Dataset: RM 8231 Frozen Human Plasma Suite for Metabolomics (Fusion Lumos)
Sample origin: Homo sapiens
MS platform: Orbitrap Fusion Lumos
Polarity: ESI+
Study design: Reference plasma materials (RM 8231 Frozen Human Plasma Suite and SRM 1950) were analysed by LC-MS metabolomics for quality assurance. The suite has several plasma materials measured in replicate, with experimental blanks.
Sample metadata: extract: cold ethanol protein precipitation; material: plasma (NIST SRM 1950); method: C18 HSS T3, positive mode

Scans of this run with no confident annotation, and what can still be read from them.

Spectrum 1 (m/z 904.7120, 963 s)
TOP (> 70 %): 184.072 [C5H15NO4P+]
MID (10–30 %): 86.096 [C5H12N+] 124.999 [C2H6O4P+]
LOW (≤ 10 %): 60.080 71.072 104.106 98.983 185.076 618.904 133.042 416.445
Identity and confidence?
C54H99NO7P+; most likely C54H98NO7P as [M+H]+. No structure assigned. Estimated probability 0.88.

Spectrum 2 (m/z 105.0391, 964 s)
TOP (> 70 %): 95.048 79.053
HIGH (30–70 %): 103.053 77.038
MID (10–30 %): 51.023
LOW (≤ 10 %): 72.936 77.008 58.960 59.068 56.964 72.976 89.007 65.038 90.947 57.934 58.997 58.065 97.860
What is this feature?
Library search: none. No formula scored well.

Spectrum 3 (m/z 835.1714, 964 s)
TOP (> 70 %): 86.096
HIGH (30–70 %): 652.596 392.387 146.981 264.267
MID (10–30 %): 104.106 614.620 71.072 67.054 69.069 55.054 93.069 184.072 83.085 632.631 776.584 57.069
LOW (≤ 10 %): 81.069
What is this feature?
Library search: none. No formula scored well. Small ions: 104.106 C5H14NO+, 93.069 C7H9+, 86.096 C5H12N+, 83.085 C6H11+, 81.069 C6H9+, 69.069 C5H9+, 67.054 C5H7+, 57.069 C4H9+, 55.054 C4H7+. Commonly read as 104.106 (choline), though other structures fit.

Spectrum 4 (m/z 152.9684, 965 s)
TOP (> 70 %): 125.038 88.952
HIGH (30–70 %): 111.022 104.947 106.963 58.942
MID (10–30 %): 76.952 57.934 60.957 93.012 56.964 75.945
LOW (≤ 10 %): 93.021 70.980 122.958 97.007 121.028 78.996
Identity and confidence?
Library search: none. No formula scored well. Mass differences fit CH2O2 to 106.963, CH2O2 + H2O to 88.952.

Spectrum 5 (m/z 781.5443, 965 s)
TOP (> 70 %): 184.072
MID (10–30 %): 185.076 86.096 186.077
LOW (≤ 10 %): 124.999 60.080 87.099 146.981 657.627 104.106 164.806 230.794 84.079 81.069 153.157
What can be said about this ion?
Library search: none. No formula scored well. Small ions: 86.096 C5H12N+, 60.080 C3H10N+.

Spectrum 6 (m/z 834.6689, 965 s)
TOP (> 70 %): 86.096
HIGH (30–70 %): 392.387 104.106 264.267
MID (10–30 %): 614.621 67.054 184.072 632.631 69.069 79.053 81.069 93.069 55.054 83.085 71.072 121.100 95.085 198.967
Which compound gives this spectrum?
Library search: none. No formula scored well. Small ions: 121.100 C9H13+, 104.106 C5H14NO+, 95.085 C7H11+, 93.069 C7H9+, 86.096 C5H12N+, 83.085 C6H11+, 81.069 C6H9+, 79.053 C6H7+, 69.069 C5H9+, 67.054 C5H7+, 55.054 C4H7+. Commonly read as 104.106 (choline), though other structures fit.

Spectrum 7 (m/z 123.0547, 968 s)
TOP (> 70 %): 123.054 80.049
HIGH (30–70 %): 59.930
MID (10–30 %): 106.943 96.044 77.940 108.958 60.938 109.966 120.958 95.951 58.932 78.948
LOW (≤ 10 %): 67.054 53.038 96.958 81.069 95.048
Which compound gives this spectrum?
Best ion formula, uncertain: C6H7N2O+. The call may need more than this one scan.

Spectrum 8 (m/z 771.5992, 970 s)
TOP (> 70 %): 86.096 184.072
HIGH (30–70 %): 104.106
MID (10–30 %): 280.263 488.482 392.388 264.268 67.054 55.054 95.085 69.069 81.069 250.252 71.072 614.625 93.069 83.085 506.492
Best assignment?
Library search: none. No formula scored well. Small ions: 104.106 C5H14NO+, 95.085 C7H11+, 93.069 C7H9+, 86.096 C5H12N+, 83.085 C6H11+, 81.069 C6H9+, 69.069 C5H9+, 67.054 C5H7+, 55.054 C4H7+. Commonly read as 104.106 (choline), though other structures fit.

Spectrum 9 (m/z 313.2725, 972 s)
TOP (> 70 %): 57.069 [C4H9+]
HIGH (30–70 %): 71.085 [C5H11+] 313.272 [C19H37O3+ precursor] 299.061 85.100 [C6H13+] 57.033 [C3H5O+]
MID (10–30 %): 95.085 [C7H11+] 81.069 [C6H9+] 69.069 [C5H9+] 83.085 [C6H11+] 109.100 [C8H13+] 283.029 67.054 [C5H7+] 55.054 [C4H7+]
LOW (≤ 10 %): 97.100 [C7H13+] 123.116 [C9H15+] 257.246 [C16H33O2+ (loss of C3H4O)] 300.061
What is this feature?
A weak lead: MG 16:0, C19H38O4, [M+H-H2O]+. Estimated probability 0.63.

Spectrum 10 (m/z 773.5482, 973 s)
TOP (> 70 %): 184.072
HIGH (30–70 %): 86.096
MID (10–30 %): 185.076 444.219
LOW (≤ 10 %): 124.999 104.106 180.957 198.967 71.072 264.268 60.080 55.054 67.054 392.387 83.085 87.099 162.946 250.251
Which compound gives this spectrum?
Probably PC 34:3;O, C42H78NO9P, as [M+H]+. The selected precursor is its M+1 isotope peak. Estimated probability 0.81.

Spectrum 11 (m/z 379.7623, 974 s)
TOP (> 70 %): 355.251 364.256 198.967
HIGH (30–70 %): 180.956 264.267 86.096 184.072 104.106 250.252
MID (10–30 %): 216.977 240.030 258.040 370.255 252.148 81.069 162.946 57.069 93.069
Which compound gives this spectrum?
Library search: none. No formula scored well. Small ions: 104.106 C5H14NO+, 93.069 C7H9+, 86.096 C5H12N+, 81.069 C6H9+, 57.069 C4H9+. Commonly read as 104.106 (choline), though other structures fit.

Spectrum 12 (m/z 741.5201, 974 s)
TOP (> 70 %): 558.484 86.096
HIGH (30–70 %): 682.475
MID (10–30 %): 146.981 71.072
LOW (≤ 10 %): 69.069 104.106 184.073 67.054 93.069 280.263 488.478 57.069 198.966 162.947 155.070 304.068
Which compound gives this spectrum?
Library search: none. No formula scored well. Small ions: 104.106 C5H14NO+, 93.069 C7H9+, 86.096 C5H12N+, 69.069 C5H9+, 67.054 C5H7+, 57.069 C4H9+.

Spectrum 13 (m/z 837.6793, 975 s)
TOP (> 70 %): 654.612 86.095 [C5H12N+] 146.980
HIGH (30–70 %): 778.604 [C44H86NNaO6P+ (loss of C3H9N)]
MID (10–30 %): 71.072
LOW (≤ 10 %): 837.677 [C47H95N2NaO6P+ precursor] 392.386 [C26H50NO+] 614.620 [C42H80NO+] 56.049 [C3H6N+] 264.266 164.990 104.105 632.633 83.084 67.053 95.084 93.068 69.069
Which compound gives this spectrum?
Probably SM 42:1;O2, C47H95N2O6P, as [M+Na]+. Estimated probability 0.83.

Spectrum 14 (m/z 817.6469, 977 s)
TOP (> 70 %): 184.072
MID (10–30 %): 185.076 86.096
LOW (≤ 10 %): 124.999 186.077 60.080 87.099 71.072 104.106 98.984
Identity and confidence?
[M+H]+ of PC 38:1, C46H90NO8P. The selected precursor is its M+1 isotope peak. Estimated probability 0.92.

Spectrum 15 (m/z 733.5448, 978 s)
TOP (> 70 %): 184.072 [C5H15NO4P+]
HIGH (30–70 %): 185.076
MID (10–30 %): 186.077 86.096 [C5H12N+]
LOW (≤ 10 %): 124.999 [C2H6O4P+] 87.099 187.080 60.080 127.003 104.106 126.002 71.072
Which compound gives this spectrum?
Best ion formula, uncertain: C39H78N2O8P+. This ion alone may not settle the call. Estimated probability 0.65.

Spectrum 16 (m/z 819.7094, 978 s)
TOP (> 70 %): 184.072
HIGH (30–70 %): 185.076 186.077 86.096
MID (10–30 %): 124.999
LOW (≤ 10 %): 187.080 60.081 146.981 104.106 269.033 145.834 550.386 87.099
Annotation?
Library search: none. No formula scored well. Small ions: 86.096 C5H12N+, 60.081 C3H10N+.

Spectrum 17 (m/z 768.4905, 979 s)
TOP (> 70 %): 162.955 [C2H5KO4P+]
HIGH (30–70 %): 86.096 [C5H12N+] 184.072
MID (10–30 %): 709.420 146.981
LOW (≤ 10 %): 644.464 71.072 66.086 167.860 84.971
What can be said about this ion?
C40H76KNO8P+; most likely C40H76NO8P as [M+K]+. No structure assigned. This ion alone may not settle the call. Estimated probability 0.73.

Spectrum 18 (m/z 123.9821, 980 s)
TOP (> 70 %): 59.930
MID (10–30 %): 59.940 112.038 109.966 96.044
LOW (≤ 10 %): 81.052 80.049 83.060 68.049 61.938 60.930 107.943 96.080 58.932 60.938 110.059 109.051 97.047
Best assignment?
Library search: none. No formula scored well.

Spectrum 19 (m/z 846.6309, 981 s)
TOP (> 70 %): 146.981 [C2H5NaO4P+] 86.096 [C5H12N+]
HIGH (30–70 %): 57.069 [C4H9+] 71.085 [C5H11+] 787.559 85.100 [C6H13+]
MID (10–30 %): 184.072 663.567 [C45H75O3+] 57.033 [C3H5O+] 71.072
LOW (≤ 10 %): 641.586 104.106 [C5H14NO+] 95.085 [C7H11+] 67.054 [C5H7+] 846.637 [C48H90NNaO7P+ precursor] 52.974 311.384
What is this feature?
C48H90NNaO7P+; most likely C48H90NO7P as [M+Na]+. No structure assigned. Likely class: Glycerophospholipids. Estimated probability 0.89.

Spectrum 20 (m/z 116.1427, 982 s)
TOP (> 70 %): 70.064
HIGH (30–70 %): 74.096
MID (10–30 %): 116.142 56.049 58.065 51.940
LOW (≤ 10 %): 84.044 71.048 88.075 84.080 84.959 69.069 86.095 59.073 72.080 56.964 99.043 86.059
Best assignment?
Best ion formula, uncertain: C7H18N+. Some main peaks are unassigned, so the spectrum may be mixed.

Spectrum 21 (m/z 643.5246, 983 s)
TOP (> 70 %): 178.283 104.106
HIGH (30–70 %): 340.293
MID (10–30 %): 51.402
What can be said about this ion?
Ion formula C39H72NaO5+; adduct and structure open. This ion alone may not settle the call. Some main peaks are unassigned, so the spectrum may be mixed.

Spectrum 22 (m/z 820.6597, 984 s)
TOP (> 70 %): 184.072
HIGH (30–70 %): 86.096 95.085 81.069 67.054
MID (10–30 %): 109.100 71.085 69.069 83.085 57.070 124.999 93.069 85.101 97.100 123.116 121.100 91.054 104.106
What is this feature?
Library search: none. No formula scored well. Small ions: 123.116 C9H15+, 121.100 C9H13+, 109.100 C8H13+, 104.106 C5H14NO+, 97.100 C7H13+, 95.085 C7H11+, 93.069 C7H9+, 91.054 C7H7+, 86.096 C5H12N+, 85.101 C6H13+, 83.085 C6H11+, 81.069 C6H9+, 71.085 C5H11+, 69.069 C5H9+, 67.054 C5H7+, 57.070 C4H9+.

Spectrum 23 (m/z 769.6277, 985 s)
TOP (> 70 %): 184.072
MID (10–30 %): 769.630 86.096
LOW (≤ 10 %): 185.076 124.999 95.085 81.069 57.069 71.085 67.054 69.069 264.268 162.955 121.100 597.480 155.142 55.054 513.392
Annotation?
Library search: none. No formula scored well. Small ions: 95.085 C7H11+, 86.096 C5H12N+, 81.069 C6H9+.

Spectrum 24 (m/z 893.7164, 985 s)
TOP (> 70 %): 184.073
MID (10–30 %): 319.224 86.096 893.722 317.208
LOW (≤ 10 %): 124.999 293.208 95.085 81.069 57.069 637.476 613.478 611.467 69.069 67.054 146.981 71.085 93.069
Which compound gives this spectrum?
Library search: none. No formula scored well. Small ions: 95.085 C7H11+, 86.096 C5H12N+, 81.069 C6H9+, 69.069 C5H9+, 67.054 C5H7+, 57.069 C4H9+.

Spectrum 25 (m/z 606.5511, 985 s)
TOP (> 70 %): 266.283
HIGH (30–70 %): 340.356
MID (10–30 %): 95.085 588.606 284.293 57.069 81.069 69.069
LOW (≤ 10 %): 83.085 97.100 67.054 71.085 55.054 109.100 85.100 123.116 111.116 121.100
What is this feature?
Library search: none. No formula scored well. Small ions: 109.100 C8H13+, 97.100 C7H13+, 95.085 C7H11+, 83.085 C6H11+, 81.069 C6H9+, 71.085 C5H11+, 69.069 C5H9+, 67.054 C5H7+, 57.069 C4H9+, 55.054 C4H7+.
